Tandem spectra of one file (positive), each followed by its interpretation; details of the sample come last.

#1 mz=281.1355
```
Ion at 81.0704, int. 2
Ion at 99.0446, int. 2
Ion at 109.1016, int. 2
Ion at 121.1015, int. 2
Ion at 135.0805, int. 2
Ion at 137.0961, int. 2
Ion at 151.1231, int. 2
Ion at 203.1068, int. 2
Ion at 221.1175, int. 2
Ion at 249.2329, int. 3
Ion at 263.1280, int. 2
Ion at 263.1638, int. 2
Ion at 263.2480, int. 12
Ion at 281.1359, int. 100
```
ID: Ion formula C13H22NaO5+; adduct and structure open. This ion alone may not settle the call. Eluted at 6.6 min.

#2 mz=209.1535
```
Ion at 107.0858, int. 15 C8H11+ (C5H10O2 lost)
Ion at 109.1015, int. 14 C8H13+ (C5H8O2 lost)
Ion at 121.1013, int. 15 C9H13+ (C4H8O2 lost)
Ion at 133.1012, int. 14 C10H13+ (C3H8O2 lost)
Ion at 135.0804, int. 15 C9H11O+ (C4H10O lost)
Ion at 135.1168, int. 12 C10H15+ (C3H6O2 lost)
Ion at 149.0961, int. 25 C10H13O+ (C3H8O lost)
Ion at 151.1117, int. 11 C10H15O+ (C3H6O lost)
Ion at 163.1116, int. 81 C11H15O+ (C2H6O lost)
Ion at 173.1324, int. 15 C13H17+ (2 H2O lost)
Ion at 185.9276, int. 27
Ion at 191.1429, int. 32 C13H19O+ (H2O lost)
Ion at 203.9382, int. 100
Ion at 209.1534, int. 20 precursor
```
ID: Ion formula C13H21O2+; adduct and structure open. Eluted at 6.5 min.

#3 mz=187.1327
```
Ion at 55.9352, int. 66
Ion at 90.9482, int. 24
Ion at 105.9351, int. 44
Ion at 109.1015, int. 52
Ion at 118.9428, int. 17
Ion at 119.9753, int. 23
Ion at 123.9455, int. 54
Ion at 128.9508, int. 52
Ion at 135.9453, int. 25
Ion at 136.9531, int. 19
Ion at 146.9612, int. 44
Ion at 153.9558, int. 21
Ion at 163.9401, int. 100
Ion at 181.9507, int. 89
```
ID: Likely inorganic or metal-containing ion. Eluted at 6.6 min.

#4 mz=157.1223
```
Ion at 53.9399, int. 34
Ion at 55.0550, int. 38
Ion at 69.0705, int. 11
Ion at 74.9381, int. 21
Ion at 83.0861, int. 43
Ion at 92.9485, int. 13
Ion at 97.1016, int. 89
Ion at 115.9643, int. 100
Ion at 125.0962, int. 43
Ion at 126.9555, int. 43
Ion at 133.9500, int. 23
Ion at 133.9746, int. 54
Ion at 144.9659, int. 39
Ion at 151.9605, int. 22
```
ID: Likely formula C9H16O2 ([M+H]+, ion C9H17O2+). Much of the strong signal is not assigned to this ion. Eluted at 6.7 min.

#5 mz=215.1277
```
Ion at 67.0549, int. 25 C5H7+ (C6H12O4 lost)
Ion at 81.0704, int. 5 C6H9+ (C5H10O4 lost)
Ion at 91.0547, int. 5 C7H7+ (C4H12O4 lost)
Ion at 93.0703, int. 6 C7H9+ (C4H10O4 lost)
Ion at 95.0859, int. 13 C7H11+ (C4H8O4 lost)
Ion at 109.1015, int. 64 C8H13+ (C3H6O4 lost)
Ion at 119.0857, int. 33 C9H11+ (C2H8O4 lost)
Ion at 137.0961, int. 33 C9H13O+ (C2H6O3 lost)
Ion at 147.0803, int. 7 C10H11O+ (CH8O3 lost)
Ion at 155.1066, int. 27 C9H15O2+ (C2H4O2 lost)
Ion at 165.0909, int. 15 C10H13O2+ (CH6O2 lost)
Ion at 173.1172, int. 100 C9H17O3+ (C2H2O lost)
Ion at 183.1014, int. 14 C10H15O3+ (CH4O lost)
Ion at 215.1269, int. 6 precursor
```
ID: Likely formula C11H18O4 ([M+H]+, ion C11H19O4+). Eluted at 6.8 min.

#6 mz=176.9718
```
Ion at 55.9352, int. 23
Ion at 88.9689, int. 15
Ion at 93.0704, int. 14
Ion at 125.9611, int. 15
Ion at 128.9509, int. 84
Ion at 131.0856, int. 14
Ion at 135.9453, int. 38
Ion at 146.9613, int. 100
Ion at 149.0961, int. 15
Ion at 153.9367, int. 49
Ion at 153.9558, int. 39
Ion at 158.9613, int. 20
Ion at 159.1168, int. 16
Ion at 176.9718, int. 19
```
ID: Likely inorganic or metal-containing ion. Eluted at 6.6 min.

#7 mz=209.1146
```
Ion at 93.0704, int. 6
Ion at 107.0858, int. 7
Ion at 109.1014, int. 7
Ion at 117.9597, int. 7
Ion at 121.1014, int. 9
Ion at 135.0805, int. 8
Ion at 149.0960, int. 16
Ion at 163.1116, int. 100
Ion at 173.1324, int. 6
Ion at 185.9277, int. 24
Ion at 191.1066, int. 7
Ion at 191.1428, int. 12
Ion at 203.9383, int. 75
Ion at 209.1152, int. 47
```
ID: Tentative composition C10H18NaO3+. This scan alone may not settle the call. Eluted at 6.6 min.

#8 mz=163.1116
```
Ion at 93.0703, int. 4 C7H9+ (C4H6O lost)
Ion at 105.0339, int. 3 C7H5O+ (C4H10 lost)
Ion at 107.0858, int. 5 C8H11+ (C3H4O lost)
Ion at 116.9663, int. 3
Ion at 117.0700, int. 2 C9H9+ (C2H6O lost)
Ion at 121.0650, int. 2 C8H9O+ (C3H6 lost)
Ion at 121.1013, int. 4 C9H13+ (C2H2O lost)
Ion at 135.0804, int. 4 C9H11O+ (C2H4 lost)
Ion at 135.1169, int. 3 C10H15+ (CO lost)
Ion at 139.9821, int. 11
Ion at 145.0647, int. 2
Ion at 145.1011, int. 4 C11H13+ (H2O lost)
Ion at 148.0882, int. 6 C10H12O+•
Ion at 163.1116, int. 100 precursor
```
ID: Tentative composition C11H15O+. Eluted at 6.6 min.

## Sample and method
Source given for the study: environmental samples
Sample: extract: PPL solid-phase extraction; method: laboratory 9; material: algae extract
Title: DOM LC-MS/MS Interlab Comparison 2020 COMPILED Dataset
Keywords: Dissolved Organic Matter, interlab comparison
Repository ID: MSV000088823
